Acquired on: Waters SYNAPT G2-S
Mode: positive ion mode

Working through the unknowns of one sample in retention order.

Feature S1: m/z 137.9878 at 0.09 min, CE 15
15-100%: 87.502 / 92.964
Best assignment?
Reads as inorganic or metal-containing ion. A better scan would help confirm this. Confidence 0.78.

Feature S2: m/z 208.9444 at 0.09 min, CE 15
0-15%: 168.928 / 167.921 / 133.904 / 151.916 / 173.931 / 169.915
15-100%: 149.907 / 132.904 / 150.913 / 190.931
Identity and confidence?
Reads as inorganic or metal-containing ion. Confidence 0.80.

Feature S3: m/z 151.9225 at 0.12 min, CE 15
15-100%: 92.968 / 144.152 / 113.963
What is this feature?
Reads as inorganic or metal-containing ion. A better scan would help confirm this. Confidence 0.78.

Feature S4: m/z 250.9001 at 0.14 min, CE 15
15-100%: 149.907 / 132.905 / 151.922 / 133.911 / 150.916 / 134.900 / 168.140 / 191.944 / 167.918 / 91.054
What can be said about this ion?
Reads as inorganic or metal-containing ion. A better scan would help confirm this. Confidence 0.78.

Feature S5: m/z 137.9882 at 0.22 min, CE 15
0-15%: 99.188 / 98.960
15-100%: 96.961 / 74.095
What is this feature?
Reads as inorganic or metal-containing ion. Confidence 0.80.

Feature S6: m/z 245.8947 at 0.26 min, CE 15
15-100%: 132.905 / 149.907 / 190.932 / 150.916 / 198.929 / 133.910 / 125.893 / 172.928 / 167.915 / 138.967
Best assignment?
Reads as inorganic or metal-containing ion. A better scan would help confirm this. Confidence 0.78.

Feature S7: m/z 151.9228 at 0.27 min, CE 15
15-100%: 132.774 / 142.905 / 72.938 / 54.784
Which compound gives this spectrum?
Reads as inorganic or metal-containing ion. A better scan would help confirm this. Confidence 0.77.

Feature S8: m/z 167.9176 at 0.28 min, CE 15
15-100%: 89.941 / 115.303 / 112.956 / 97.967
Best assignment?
Reads as inorganic or metal-containing ion. A better scan would help confirm this. Confidence 0.76.
